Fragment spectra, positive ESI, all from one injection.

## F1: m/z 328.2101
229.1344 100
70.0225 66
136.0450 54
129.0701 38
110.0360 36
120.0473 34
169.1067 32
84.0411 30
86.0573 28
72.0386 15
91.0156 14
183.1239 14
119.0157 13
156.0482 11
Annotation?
No confident formula. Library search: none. Retention time: 2.3 min.

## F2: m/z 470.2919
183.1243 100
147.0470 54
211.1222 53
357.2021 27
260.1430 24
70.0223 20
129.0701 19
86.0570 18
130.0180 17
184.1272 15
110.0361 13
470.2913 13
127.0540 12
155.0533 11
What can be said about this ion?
Fragments with one fitting formula: 127.0540 C10H7+. No confident formula. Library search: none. Retention time: 2.3 min.

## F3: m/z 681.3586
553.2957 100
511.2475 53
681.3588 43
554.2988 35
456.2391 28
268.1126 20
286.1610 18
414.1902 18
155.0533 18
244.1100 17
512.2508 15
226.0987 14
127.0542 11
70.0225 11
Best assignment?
Fragments with one fitting formula: 127.0542 C10H7+. No confident formula. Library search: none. Retention time: 2.3 min.

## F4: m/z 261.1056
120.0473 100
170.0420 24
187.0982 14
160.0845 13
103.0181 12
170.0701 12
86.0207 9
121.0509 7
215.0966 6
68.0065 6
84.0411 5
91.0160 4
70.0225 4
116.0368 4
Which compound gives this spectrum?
Precursor loses C3H9NO2 to 170.0420. Candidate ion formulas, none certain: C14H17N2OS+ (42% of fragment height). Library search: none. Retention time: 2.3 min.

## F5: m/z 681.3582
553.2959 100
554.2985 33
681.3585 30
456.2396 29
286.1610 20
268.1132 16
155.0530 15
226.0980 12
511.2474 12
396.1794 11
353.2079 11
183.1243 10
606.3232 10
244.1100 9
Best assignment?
No confident formula. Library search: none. Retention time: 2.3 min.

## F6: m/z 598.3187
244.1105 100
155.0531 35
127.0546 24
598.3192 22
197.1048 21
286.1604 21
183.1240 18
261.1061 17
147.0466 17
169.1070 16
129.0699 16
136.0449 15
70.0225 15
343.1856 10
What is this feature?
Fragments with one fitting formula: 127.0546 C10H7+. No confident formula. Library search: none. Retention time: 2.3 min.

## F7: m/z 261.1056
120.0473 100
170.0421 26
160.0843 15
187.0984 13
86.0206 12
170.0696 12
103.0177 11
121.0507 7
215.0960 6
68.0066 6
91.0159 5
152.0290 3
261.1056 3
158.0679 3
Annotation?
Precursor loses C3H9NO2 to 170.0421. Candidate ion formulas, none certain: C14H17N2OS+ (36% of fragment height). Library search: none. Retention time: 2.3 min.

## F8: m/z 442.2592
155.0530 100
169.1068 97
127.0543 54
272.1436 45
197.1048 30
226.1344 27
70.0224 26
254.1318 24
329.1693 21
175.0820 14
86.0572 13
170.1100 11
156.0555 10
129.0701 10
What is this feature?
Fragments with one fitting formula: 127.0543 C10H7+. No confident formula. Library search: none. Retention time: 2.4 min.

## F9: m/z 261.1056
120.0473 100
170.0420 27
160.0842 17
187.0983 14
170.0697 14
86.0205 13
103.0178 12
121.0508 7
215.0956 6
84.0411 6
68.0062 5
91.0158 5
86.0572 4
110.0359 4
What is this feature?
Precursor loses C3H9NO2 to 170.0420. Candidate ion formulas, none certain: C14H17N2OS+ (34% of fragment height). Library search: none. Retention time: 2.4 min.

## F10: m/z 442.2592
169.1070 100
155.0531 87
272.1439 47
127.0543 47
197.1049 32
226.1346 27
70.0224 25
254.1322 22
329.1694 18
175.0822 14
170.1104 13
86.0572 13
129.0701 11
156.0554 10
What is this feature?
Fragments with one fitting formula: 127.0543 C10H7+. No confident formula. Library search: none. Retention time: 2.4 min.

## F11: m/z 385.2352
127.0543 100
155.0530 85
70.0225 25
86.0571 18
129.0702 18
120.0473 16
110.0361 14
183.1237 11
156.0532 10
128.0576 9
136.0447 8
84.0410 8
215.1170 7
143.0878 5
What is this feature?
Fragments with one fitting formula: 127.0543 C10H7+. No confident formula. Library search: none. Retention time: 2.4 min.

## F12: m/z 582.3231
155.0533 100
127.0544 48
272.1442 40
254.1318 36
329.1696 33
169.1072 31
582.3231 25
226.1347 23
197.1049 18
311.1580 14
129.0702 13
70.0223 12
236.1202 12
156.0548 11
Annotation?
Fragments with one fitting formula: 127.0544 C10H7+. No confident formula. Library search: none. Retention time: 2.4 min.

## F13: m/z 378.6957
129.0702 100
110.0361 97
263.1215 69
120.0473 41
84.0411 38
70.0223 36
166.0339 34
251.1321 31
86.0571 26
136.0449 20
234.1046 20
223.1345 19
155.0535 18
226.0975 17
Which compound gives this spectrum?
No confident formula. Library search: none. Retention time: 2.4 min.

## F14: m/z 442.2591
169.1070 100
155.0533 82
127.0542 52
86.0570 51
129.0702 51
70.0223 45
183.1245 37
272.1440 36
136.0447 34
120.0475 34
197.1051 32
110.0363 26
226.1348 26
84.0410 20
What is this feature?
Fragments with one fitting formula: 127.0542 C10H7+. No confident formula. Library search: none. Retention time: 2.5 min.

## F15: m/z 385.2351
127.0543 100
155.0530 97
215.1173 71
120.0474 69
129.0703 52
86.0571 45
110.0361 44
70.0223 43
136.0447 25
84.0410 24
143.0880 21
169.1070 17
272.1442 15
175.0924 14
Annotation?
Fragments with one fitting formula: 127.0543 C10H7+. No confident formula. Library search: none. Retention time: 2.5 min.

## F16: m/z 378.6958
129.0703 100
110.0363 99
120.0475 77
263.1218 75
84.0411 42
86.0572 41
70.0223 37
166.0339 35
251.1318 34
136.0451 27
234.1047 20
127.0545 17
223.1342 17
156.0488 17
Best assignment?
Fragments with one fitting formula: 127.0545 C10H7+. No confident formula. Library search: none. Retention time: 2.5 min.

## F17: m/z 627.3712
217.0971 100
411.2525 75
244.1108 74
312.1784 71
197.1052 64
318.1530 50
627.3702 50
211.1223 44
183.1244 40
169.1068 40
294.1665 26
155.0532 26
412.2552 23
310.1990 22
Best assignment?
No confident formula. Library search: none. Retention time: 2.5 min.

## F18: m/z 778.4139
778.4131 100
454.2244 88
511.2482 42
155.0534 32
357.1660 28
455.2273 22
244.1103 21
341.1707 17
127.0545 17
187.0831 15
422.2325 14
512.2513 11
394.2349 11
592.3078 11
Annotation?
Fragments with one fitting formula: 127.0545 C10H7+. No confident formula. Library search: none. Retention time: 2.5 min.

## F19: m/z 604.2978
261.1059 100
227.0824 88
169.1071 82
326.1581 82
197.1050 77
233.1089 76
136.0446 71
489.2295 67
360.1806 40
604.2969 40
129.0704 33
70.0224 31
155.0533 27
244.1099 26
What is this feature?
No confident formula. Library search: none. Retention time: 2.5 min.

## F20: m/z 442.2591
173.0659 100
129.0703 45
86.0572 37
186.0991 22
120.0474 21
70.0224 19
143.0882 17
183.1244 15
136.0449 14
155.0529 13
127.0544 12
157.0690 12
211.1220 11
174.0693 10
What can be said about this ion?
Fragments with one fitting formula: 127.0544 C10H7+. No confident formula. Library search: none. Retention time: 2.6 min.

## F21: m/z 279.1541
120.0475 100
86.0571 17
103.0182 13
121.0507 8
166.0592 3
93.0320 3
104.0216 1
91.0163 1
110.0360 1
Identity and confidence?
Candidate ion formulas, none certain: C15H23N2OS+ (51% of fragment height). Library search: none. Retention time: 2.6 min.

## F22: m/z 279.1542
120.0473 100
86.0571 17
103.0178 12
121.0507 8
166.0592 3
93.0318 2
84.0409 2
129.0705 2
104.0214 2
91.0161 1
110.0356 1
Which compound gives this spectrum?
Candidate ion formulas, none certain: C15H23N2OS+ (49% of fragment height). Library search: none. Retention time: 2.6 min.

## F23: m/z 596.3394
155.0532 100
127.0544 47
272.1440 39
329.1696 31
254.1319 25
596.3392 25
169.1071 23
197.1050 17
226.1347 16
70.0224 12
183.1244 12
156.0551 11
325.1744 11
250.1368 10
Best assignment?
Fragments with one fitting formula: 127.0544 C10H7+. No confident formula. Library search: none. Retention time: 2.6 min.

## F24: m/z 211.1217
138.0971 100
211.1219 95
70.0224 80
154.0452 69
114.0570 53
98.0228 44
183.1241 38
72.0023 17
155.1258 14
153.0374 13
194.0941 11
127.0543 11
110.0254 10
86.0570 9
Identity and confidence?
Precursor loses NH3 to 194.0941. Fragments with one fitting formula: 127.0543 C10H7+. No confident formula. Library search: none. Retention time: 2.7 min.

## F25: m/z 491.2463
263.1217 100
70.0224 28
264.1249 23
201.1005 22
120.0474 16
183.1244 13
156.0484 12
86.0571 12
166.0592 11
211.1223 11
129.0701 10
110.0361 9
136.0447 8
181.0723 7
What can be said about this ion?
No confident formula. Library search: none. Retention time: 2.7 min.

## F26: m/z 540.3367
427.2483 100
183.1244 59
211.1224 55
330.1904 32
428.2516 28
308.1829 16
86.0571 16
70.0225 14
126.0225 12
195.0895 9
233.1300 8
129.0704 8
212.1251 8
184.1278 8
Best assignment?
No confident formula. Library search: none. Retention time: 2.7 min.

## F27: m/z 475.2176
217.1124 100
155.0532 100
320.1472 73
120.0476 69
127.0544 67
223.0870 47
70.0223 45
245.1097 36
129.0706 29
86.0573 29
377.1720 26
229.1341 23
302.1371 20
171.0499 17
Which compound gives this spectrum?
Fragments with one fitting formula: 127.0544 C10H7+. No confident formula. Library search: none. Retention time: 2.8 min.

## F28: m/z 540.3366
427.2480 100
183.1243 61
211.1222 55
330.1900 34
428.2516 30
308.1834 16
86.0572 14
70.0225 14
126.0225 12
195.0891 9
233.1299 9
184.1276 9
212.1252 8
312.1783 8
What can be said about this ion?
No confident formula. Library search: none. Retention time: 2.8 min.

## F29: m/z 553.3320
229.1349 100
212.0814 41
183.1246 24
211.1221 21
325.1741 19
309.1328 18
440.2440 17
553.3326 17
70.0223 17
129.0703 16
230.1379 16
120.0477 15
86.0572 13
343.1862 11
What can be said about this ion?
No confident formula. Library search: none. Retention time: 2.8 min.

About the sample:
Species: Paenibacillus
Mass spectrometer: impact HD
Preparation in this study: Culture extracts by C18 SPE eluted with methanol; UltiMate 3000 UPLC, Kinetex C18 column (50x2.1 mm), Bruker maXis Impact Q-TOF, ESI positive mode.
Sample metadata: medium: Nutrient Broth; material: bacterial culture extract; treatment: coffee extract; time: 96 h
Data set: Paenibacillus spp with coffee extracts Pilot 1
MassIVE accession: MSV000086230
